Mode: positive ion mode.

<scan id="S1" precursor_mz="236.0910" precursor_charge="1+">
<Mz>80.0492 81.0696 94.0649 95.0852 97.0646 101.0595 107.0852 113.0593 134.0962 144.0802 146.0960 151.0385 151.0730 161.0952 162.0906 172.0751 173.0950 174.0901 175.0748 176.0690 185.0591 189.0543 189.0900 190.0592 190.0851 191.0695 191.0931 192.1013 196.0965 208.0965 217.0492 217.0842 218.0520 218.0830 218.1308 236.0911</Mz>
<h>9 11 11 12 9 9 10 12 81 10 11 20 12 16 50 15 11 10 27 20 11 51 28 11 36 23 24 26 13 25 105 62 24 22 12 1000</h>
<annotation>"C5H6N+ (C7H8O4 lost)" "C6H9+ (C6H5NO4 lost)" "C6H8N+ (C6H6O4 lost)" "C7H11+ (C5H3NO4 lost)" "C6H9O+ (C6H5NO3 lost)" "C5H9O2+ (C7H5NO2 lost)" "C8H11+ (C4H3NO4 lost)" "C6H9O2+ (C6H5NO2 lost)" "C9H12N+ (C3H2O4 lost)" "C10H10N+ (C2H4O4 lost)" "C10H12N+ (C2H2O4 lost)" "C8H7O3+ (C4H7NO lost)" "" "C11H13O+ (CHNO3 lost)" "C10H12NO+ (C2H2O3 lost)" "C11H10NO+ (CH2O2 + H2O lost)" "" "C11H12NO+ (CH2O3 lost)" "C11H11O2+ (CH3NO2 lost)" "" "" "C11H9O3+ (CH5NO lost)" "" "" "C11H12NO2+ (CH2O2 lost)" "C11H11O3+ (CH3NO lost)" "C11H13NO2+•" "C11H14NO2+ (CO2 lost)" "" "C11H14NO3+ (CO lost)" "" "" "" "" "" "C12H14NO4+ precursor"</annotation>
</scan>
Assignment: Ion formula C12H14NO4+; adduct and structure open. A better scan would help confirm this. (p = 0.96). Eluted at 2.9 min.

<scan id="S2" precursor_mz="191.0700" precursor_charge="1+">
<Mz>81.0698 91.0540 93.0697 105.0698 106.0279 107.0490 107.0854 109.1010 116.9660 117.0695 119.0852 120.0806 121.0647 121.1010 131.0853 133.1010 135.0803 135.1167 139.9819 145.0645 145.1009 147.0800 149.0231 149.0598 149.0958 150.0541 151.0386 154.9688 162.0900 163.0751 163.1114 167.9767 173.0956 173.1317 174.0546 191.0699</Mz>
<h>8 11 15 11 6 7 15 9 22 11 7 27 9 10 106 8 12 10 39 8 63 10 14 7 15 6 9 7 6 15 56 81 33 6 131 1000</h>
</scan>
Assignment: Neutral losses: CO to 163.0751, C3H6 to 149.0231. By mass alone: 135.0803 C9H11O+, 131.0853 C10H11+, 121.0647 C8H9O+, 119.0852 C9H11+, 117.0695 C9H9+, 107.0490 C7H7O+, 105.0698 C8H9+, 93.0697 C7H9+, 91.0540 C7H7+, 81.0698 C6H9+. Eluted at 3.0 min.

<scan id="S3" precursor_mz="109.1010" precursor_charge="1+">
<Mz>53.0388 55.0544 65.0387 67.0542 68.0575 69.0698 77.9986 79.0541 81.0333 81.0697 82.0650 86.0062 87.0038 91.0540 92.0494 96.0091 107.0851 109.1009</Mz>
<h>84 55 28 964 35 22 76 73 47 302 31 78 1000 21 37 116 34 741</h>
<annotation>"C4H5+ (C4H8 lost)" "C4H7+ (C4H6 lost)" "" "C5H7+ (C3H6 lost)" "" "" "" "C6H7+ (C2H6 lost)" "" "C6H9+ (C2H4 lost)" "" "" "" "" "" "" "" "C8H13+ precursor"</annotation>
</scan>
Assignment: Ion formula C8H13+; adduct and structure open. (p = 1.00). Eluted at 3.0 min.

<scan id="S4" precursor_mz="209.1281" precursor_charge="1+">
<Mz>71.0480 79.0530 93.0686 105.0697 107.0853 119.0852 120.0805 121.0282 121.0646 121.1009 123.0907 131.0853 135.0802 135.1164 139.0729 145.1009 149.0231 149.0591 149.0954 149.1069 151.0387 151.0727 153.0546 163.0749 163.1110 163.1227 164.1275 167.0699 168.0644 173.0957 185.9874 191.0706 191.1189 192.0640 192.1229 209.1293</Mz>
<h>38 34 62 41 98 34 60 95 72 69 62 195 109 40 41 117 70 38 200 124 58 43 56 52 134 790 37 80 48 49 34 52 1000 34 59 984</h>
<annotation>"" "" "" "C8H9+ (C3H8N2O2 lost)" "C8H11+ (C3H6N2O2 lost)" "" "C8H10N+ (C3H7NO2 lost)" "C7H5O2+ (C4H12N2 lost)" "C8H9O+ (C3H8N2O lost)" "" "C7H11N2+ (C4H6O2 lost)" "C10H11+ (CH6N2O2 lost)" "C9H11O+ (C2H6N2O lost)" "" "" "" "" "" "C10H13O+ (CH4N2O lost)" "C9H13N2+ (C2H4O2 lost)" "" "" "" "C10H11O2+ (CH6N2 lost)" "" "C10H15N2+ (CH2O2 lost)" "" "" "" "" "" "" "" "" "" "C11H17N2O2+ precursor"</annotation>
</scan>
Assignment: Ion formula C11H17N2O2+; adduct and structure open. (p = 0.99). Eluted at 3.1 min.

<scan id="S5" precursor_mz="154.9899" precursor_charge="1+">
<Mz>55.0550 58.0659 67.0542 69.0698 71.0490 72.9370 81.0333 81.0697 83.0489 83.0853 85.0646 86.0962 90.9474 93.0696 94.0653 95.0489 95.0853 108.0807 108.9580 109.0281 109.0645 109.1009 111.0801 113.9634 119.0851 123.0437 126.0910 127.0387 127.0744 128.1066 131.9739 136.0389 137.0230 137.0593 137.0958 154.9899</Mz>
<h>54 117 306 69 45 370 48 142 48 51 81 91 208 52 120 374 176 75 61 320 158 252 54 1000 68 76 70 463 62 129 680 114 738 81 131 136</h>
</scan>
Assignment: Reads as iron adduct ion (FeC4H7N2O+). (p = 0.93). Eluted at 3.1 min.

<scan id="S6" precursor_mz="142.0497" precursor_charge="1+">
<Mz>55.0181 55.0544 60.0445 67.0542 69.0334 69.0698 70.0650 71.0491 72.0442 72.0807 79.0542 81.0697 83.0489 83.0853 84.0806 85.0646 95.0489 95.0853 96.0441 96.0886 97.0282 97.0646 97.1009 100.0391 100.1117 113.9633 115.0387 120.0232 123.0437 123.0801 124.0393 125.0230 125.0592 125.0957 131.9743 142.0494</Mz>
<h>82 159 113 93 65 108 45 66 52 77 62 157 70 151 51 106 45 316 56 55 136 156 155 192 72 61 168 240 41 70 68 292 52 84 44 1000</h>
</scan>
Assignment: Best ion formula, uncertain: C6H8NO3+. A better scan would help confirm this. Eluted at 3.2 min.

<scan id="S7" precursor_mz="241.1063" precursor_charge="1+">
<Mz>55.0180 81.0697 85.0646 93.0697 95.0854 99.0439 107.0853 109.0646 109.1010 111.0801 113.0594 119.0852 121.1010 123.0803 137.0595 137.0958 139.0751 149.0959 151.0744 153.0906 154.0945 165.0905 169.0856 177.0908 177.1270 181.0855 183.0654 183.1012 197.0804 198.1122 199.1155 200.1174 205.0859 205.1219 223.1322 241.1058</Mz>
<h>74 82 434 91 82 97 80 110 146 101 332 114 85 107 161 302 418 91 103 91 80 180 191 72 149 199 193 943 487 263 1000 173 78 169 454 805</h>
<annotation>"C3H3O+ (C9H14O4 lost)" "C6H9+ (C6H8O5 lost)" "C5H9O+ (C7H8O4 lost)" "C7H9+ (C5H8O5 lost)" "C7H11+ (C5H6O5 lost)" "C5H7O2+ (C7H10O3 lost)" "C8H11+ (C4H6O5 lost)" "C7H9O+ (C5H8O4 lost)" "C8H13+ (C4H4O5 lost)" "C7H11O+ (C5H6O4 lost)" "C6H9O2+ (C6H8O3 lost)" "C9H11+ (C3H6O5 lost)" "" "C8H11O+ (C4H6O4 lost)" "C8H9O2+ (C4H8O3 lost)" "C9H13O+ (C3H4O4 lost)" "C8H11O2+ (C4H6O3 lost)" "C10H13O+ (C2H4O4 lost)" "C9H11O2+ (C3H6O3 lost)" "C9H13O2+ (C3H4O3 lost)" "" "C10H13O2+ (C2H4O3 lost)" "C9H13O3+ (C3H4O2 lost)" "C11H13O2+ (CH2O2 + H2O lost)" "" "C10H13O3+ (C2H4O2 lost)" "C9H11O4+ (C3H6O lost)" "C10H15O3+ (C2H2O2 lost)" "C10H13O4+ (C2H4O lost)" "" "" "" "C12H13O3+ (2 H2O lost)" "" "" "C12H17O5+ precursor"</annotation>
</scan>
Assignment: C12H17O5+; most likely C12H16O5 as [M+H]+. No structure assigned. (p = 0.77). Eluted at 3.3 min.

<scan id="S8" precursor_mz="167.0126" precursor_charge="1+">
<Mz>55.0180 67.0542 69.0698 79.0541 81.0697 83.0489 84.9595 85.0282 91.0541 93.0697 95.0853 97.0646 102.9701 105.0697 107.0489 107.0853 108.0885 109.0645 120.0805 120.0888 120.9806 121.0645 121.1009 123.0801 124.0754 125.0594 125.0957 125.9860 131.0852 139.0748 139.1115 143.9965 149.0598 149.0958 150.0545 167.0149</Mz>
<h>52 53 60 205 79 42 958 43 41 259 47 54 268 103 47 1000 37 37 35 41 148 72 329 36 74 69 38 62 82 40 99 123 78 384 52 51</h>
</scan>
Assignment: Reads as inorganic or metal-containing ion. A better scan would help confirm this. (p = 0.78). Eluted at 3.3 min.

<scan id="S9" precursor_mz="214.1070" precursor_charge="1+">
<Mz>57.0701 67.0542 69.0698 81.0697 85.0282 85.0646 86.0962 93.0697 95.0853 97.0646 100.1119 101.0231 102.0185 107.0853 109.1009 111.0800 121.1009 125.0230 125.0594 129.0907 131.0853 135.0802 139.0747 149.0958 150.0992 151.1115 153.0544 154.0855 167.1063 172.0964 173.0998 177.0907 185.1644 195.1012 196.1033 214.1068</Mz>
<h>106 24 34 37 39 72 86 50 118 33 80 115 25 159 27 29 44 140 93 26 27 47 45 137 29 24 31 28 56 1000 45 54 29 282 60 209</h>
<annotation>"C4H9+ (C6H7NO4 lost)" "" "" "" "" "C5H9O+ (C5H7NO3 lost)" "C5H12N+ (C5H4O4 lost)" "C7H9+ (C3H7NO4 lost)" "C7H11+ (C3H5NO4 lost)" "" "C6H14N+ (C4H2O4 lost)" "C4H5O3+ (C6H11NO lost)" "" "C8H11+ (C2H5NO4 lost)" "" "" "" "C6H5O3+ (C4H11NO lost)" "C7H9O2+ (C3H7NO2 lost)" "" "" "C9H11O+ (CH5NO3 lost)" "C8H11O2+ (C2H5NO2 lost)" "" "" "" "" "" "" "C8H14NO3+ (C2H2O lost)" "" "" "" "" "" "C10H16NO4+ precursor"</annotation>
</scan>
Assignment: C10H16NO4+; most likely C10H15NO4 as [M+H]+. No structure assigned. (p = 0.78). Eluted at 3.3 min.

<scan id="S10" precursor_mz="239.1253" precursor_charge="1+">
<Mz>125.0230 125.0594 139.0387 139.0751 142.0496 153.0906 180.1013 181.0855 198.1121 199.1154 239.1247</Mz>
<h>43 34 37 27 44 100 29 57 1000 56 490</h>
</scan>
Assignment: Ion formula C11H20NaO4+; adduct and structure open. This ion alone may not settle the call. Some main peaks are unassigned, so the spectrum may be mixed. Eluted at 3.3 min.

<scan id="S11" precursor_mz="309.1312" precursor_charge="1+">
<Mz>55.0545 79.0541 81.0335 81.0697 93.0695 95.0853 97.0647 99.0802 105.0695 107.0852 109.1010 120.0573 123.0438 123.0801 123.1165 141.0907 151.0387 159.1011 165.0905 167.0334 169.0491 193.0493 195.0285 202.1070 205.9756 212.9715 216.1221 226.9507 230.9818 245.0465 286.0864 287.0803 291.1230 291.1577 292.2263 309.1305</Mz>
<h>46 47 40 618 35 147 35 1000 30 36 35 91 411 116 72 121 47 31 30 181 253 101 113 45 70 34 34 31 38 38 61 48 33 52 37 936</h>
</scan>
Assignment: By mass alone: 169.0491 C8H9O4+, 141.0907 C8H13O2+, 123.1165 C9H15+, 123.0801 C8H11O+, 123.0438 C7H7O2+, 99.0802 C6H11O+, 95.0853 C7H11+, 81.0697 C6H9+. Eluted at 3.4 min.

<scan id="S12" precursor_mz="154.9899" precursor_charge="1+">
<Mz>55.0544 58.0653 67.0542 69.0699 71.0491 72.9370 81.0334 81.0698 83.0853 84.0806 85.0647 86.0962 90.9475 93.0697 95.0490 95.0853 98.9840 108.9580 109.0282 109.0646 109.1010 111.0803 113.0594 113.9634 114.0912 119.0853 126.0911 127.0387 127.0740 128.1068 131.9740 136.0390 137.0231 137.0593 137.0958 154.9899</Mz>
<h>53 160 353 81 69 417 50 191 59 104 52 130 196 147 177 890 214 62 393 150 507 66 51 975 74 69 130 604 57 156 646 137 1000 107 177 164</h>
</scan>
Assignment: Reads as iron adduct ion (FeC4H7N2O+). (p = 0.93). Eluted at 3.4 min.

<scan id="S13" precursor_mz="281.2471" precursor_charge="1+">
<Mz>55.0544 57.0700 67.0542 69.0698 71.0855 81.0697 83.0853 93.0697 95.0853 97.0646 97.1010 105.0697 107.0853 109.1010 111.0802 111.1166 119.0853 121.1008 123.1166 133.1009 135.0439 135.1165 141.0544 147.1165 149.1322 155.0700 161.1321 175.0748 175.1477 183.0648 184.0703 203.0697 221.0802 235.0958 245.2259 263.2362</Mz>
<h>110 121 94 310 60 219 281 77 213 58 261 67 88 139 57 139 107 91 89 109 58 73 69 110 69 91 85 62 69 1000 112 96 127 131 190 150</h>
<annotation>"C4H7+" "C4H9+" "C5H7+" "C5H9+" "C5H11+" "C6H9+" "C6H11+ (C12H22O2 lost)" "C7H9+ (C11H24O2 lost)" "C7H11+ (C11H22O2 lost)" "C6H9O+ (C12H24O lost)" "C7H13+ (C11H20O2 lost)" "C8H9+ (C10H24O2 lost)" "C8H11+ (C10H22O2 lost)" "C8H13+ (C10H20O2 lost)" "C7H11O+ (C11H22O lost)" "C8H15+ (C10H18O2 lost)" "C9H11+ (C9H22O2 lost)" "" "C9H15+ (C9H18O2 lost)" "C10H13+ (C8H20O2 lost)" "" "C10H15+ (C8H18O2 lost)" "" "C11H15+ (C7H18O2 lost)" "C11H17+ (C7H16O2 lost)" "" "" "" "" "" "" "" "" "" "C18H29+ (2 H2O lost)" "C18H31O+ (H2O lost)"</annotation>
</scan>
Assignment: Ion formula C18H33O2+; adduct and structure open. (p = 1.00). Eluted at 3.4 min.

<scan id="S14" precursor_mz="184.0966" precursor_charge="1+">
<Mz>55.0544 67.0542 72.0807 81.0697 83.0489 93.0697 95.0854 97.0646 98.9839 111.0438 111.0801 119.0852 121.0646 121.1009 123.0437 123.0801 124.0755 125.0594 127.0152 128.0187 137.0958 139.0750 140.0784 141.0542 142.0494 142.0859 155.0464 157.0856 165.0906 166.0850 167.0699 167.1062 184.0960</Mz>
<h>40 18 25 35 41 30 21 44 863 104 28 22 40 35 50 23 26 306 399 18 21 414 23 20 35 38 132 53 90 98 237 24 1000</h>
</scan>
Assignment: C9H14NO3+; most likely C9H13NO3 as [M+H]+. No structure assigned. Eluted at 3.5 min.

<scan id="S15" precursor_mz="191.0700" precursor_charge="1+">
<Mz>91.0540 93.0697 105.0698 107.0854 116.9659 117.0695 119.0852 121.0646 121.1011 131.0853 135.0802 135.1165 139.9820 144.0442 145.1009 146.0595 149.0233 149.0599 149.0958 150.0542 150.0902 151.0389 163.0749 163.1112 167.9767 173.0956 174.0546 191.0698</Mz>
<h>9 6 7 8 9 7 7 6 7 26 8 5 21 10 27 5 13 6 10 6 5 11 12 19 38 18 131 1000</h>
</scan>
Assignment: Best ion formula, uncertain: C11H11O3+. A better scan would help confirm this. Eluted at 3.5 min.

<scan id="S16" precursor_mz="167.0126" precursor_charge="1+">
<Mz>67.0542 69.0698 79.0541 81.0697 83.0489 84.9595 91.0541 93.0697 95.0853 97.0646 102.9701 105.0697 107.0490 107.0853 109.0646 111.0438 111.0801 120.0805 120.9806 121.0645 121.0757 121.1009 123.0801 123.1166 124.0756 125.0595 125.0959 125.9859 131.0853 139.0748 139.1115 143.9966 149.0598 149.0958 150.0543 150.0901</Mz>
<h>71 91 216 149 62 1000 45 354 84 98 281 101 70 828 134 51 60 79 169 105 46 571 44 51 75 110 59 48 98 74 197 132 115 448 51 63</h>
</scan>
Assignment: Reads as inorganic or metal-containing ion. A better scan would help confirm this. (p = 0.78). Eluted at 3.5 min.

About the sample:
Species: Alternaria
Instrument: Q Exactive
Preparation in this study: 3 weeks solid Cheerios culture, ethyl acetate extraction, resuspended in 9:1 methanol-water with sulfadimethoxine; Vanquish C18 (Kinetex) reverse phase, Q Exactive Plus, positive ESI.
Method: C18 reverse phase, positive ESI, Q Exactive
Material: fungal culture extract
Extract: ethyl acetate
Time: 3 weeks
Project: Chemical and Genetic Fungal Diversity
